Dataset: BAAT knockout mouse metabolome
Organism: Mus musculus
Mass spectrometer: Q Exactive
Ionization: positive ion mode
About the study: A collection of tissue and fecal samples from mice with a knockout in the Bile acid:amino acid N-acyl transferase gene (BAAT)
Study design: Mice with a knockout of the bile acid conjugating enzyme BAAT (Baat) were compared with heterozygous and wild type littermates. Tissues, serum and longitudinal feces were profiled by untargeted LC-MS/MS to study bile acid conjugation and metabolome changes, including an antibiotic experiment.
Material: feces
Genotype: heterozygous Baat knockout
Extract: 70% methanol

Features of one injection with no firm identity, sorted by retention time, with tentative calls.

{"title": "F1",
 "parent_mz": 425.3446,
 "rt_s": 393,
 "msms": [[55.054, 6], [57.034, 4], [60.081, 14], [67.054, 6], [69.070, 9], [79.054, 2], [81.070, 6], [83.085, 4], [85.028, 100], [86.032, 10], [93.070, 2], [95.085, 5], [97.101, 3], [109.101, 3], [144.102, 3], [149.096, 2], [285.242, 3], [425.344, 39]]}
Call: Ion C25H46NO4+, likely [M+NH4]+ of C25H42O4; structure open. The selected precursor is its M+1 isotope peak.

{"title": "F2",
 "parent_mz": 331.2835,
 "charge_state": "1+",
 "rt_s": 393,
 "msms": [[55.054, 64, "C4H7+"], [57.070, 16, "C4H9+"], [67.054, 43, "C5H7+"], [69.070, 100, "C5H9+"], [71.085, 17, "C5H11+"], [79.054, 29, "C6H7+"], [81.070, 76, "C6H9+"], [83.085, 84, "C6H11+"], [93.070, 35, "C7H9+"], [95.085, 72, "C7H11+"], [97.065, 16, "C6H9O+"], [97.101, 60, "C7H13+"], [105.070, 15, "C8H9+"], [107.085, 29, "C8H11+"], [109.101, 46, "C8H13+"], [111.117, 22, "C8H15+"], [119.085, 19, "C9H11+"], [121.101, 25, "C9H13+"], [123.117, 17, "C9H15+"], [125.096, 13, "C8H13O+"], [135.117, 23, "C10H15+"], [147.117, 14, "C11H15+"], [149.132, 19, "C11H17+"], [161.132, 15, "C12H17+"], [245.226, 31, "C18H29+"], [263.236, 44, "C18H31O+"], [278.219, 14], [281.248, 30, "C18H33O2+"]]}
Call: [M+H]+ of C19H38O4; a weak lead is methyl 10,18-dihydroxyoctadecanoate, COC(=O)CCCCCCCCC(O)CCCCCCCCO or something close to it.
Candidates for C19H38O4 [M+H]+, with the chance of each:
  methyl 9,18-dihydroxyoctadecanoate, COC(=O)CCCCCCCC(O)CCCCCCCCCO, p=18%
  methyl 10,18-dihydroxyoctadecanoate, COC(=O)CCCCCCCCC(O)CCCCCCCCO, p=16%
  methyl 9,10-dihydroxyoctadecanoate, CCCCCCCCC(O)C(O)CCCCCCCC(=O)OC, p=4%
  something else, p=62%

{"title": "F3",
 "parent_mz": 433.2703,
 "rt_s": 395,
 "msms": [[57.034, 5, "C3H5O+"], [67.054, 6, "C5H7+"], [69.033, 9, "C4H5O+"], [79.054, 4], [81.070, 5, "C6H9+"], [83.049, 3], [84.081, 4], [85.028, 2], [93.070, 4], [95.085, 6, "C7H11+"], [105.070, 3], [107.085, 24, "C8H11+"], [108.089, 5], [109.101, 3], [111.044, 2], [113.000, 42], [119.085, 100, "C9H11+"], [120.089, 26], [121.101, 5, "C9H13+"], [129.054, 3], [135.080, 28, "C9H11O+"], [135.116, 3], [136.084, 7], [169.026, 16, "C9H6NaO2+"], [187.036, 5, "C9H8NaO3+"], [247.241, 3], [281.138, 3], [416.214, 3]]}
Call: Best ion formula, uncertain: C27H38NaO3+. Another ion of the same compound would help confirm this.

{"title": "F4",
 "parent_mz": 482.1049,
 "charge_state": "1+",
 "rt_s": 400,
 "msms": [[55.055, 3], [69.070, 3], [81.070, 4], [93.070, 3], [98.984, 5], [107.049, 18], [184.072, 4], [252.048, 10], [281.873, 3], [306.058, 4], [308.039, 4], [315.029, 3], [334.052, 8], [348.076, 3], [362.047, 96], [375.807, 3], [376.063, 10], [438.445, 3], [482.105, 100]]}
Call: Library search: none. Candidate ion formulas, none certain: C22H21NNaO10+, score 0.52; C17H25NO13P+, score 0.37; C19H25KNO11+, score 0.11. Top candidate: [M+Na]+ of C22H21NO10. Assuming C22H21NNaO10+: peaks explained: 376.063 C15H15NNaO9+, 362.047 C14H13NNaO9+, 334.052 C13H13NNaO8+, 308.039 C13H10NO8+, 306.058 C12H13NNaO7+, 252.048 C9H11NNaO6+, 184.072 C10H11NNaO+, 107.049 C7H7O+, 81.070 C6H9+.

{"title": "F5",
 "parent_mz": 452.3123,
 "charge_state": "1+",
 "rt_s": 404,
 "msms": [[55.054, 4, "C4H7+"], [56.050, 2], [57.034, 4, "C3H5O+"], [57.070, 3], [60.081, 19, "C3H10N+"], [62.060, 8, "C2H8NO+"], [67.054, 4], [69.070, 7, "C5H9+"], [71.073, 12], [79.054, 2], [81.070, 4, "C6H9+"], [83.085, 4, "C6H11+"], [86.096, 87, "C5H12N+"], [93.070, 2], [95.085, 4], [97.101, 2], [98.984, 10, "H4O4P+"], [104.107, 95, "C5H14NO+"], [121.100, 2], [125.000, 57, "C2H6O4P+"], [181.026, 16, "C5H10O5P+"], [184.073, 41, "C5H15NO4P+"], [240.099, 8, "C8H19NO5P+"], [280.263, 3], [311.257, 23, "C19H35O3+"], [452.312, 100, "precursor"]]}
Call: Ion C22H47NO6P+, likely [M+H]+ of C22H46NO6P; structure open.

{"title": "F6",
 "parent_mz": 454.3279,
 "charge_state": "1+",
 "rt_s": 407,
 "msms": [[60.081, 10, "C3H10N+"], [71.073, 4], [71.085, 3], [86.096, 27, "C5H12N+"], [93.070, 2], [98.984, 3], [104.107, 100, "C5H14NO+"], [109.101, 2], [123.044, 2], [125.000, 17, "C2H6O4P+"], [184.073, 15, "C5H15NO4P+"], [413.264, 6], [454.327, 25, "precursor"]]}
Call: Likely the lipid LPC O-14:0 (C22H48NO6P, [M+H]+).

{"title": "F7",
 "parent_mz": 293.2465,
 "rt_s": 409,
 "msms": [[55.018, 27, "C3H3O+"], [55.054, 31, "C4H7+"], [67.054, 84, "C5H7+"], [69.070, 18, "C5H9+"], [79.054, 26, "C6H7+"], [81.070, 100, "C6H9+"], [83.085, 14, "C6H11+"], [93.070, 23, "C7H9+"], [95.049, 15, "C6H7O+"], [95.085, 85, "C7H11+"], [97.101, 11, "C7H13+"], [105.070, 10, "C8H9+"], [107.085, 17, "C8H11+"], [109.101, 39, "C8H13+"], [119.085, 11, "C9H11+"], [121.101, 16, "C9H13+"], [123.117, 19, "C9H15+"], [125.096, 37, "C8H13O+"], [133.101, 10, "C10H13+"], [135.117, 10, "C10H15+"], [137.132, 8, "C10H17+"], [147.117, 9, "C11H15+"], [151.111, 9, "C10H15O+"], [161.132, 9, "C12H17+"], [243.210, 12, "C18H27+"], [261.221, 12, "C18H29O+"], [275.200, 15], [293.247, 16, "precursor"]]}
Call: Tentatively the lipid FA 18:3 methyl ester (C19H32O2, [M+H]+).

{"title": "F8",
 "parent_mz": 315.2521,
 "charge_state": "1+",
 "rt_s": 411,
 "msms": [[55.054, 22, "C4H7+"], [67.054, 77, "C5H7+"], [69.070, 28, "C5H9+"], [71.049, 9, "C4H7O+"], [79.054, 26, "C6H7+"], [81.070, 100, "C6H9+"], [83.085, 16, "C6H11+"], [85.065, 10, "C5H9O+"], [93.070, 32, "C7H9+"], [95.085, 90, "C7H11+"], [97.101, 13, "C7H13+"], [105.070, 9, "C8H9+"], [107.086, 17, "C8H11+"], [109.101, 46, "C8H13+"], [119.085, 10, "C9H11+"], [121.101, 25, "C9H13+"], [123.116, 18, "C9H15+"], [133.101, 9, "C10H13+"], [135.117, 15, "C10H15+"], [137.132, 10, "C10H17+"], [147.116, 9, "C11H15+"], [149.132, 7, "C11H17+"], [161.132, 9, "C12H17+"], [179.143, 7], [243.210, 11, "C18H27+"], [261.221, 21, "C18H29O+"], [279.231, 79, "C18H31O2+"], [297.242, 24, "C18H33O3+"]]}
Call: Tentatively the lipid FA 18:1;O2 (C18H34O4, [M+H]+).
